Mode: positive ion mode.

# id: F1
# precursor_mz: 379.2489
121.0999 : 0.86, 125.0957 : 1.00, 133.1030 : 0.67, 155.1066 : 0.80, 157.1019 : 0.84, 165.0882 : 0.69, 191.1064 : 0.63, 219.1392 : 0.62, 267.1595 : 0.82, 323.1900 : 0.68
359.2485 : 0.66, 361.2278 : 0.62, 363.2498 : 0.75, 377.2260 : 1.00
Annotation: Tentative composition C22H35O5+. Retention time: 4.4 min.

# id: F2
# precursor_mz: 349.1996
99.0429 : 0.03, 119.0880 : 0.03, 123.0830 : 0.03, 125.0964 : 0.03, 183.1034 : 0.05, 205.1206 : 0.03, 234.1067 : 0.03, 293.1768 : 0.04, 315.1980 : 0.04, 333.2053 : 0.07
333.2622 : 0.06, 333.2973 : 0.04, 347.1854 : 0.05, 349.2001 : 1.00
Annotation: Tentative composition C18H30NaO5+. Another ion of the same compound would help confirm this. Retention time: 4.4 min.

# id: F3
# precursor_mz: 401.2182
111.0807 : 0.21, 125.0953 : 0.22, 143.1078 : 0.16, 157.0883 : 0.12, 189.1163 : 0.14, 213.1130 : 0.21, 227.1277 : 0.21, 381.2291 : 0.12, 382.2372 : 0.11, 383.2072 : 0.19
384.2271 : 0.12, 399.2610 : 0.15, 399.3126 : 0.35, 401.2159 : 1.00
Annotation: Tentative composition C20H33O8+. A better scan would help confirm this. Retention time: 4.4 min.

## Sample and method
Listed for the study as a whole: Homo sapiens, environmental samples
Acquired on: maXis
Preparation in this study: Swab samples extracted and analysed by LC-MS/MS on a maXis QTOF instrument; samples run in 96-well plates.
This injection: material: house wall surface
Dataset: Amazon skin and environmental samples
MassIVE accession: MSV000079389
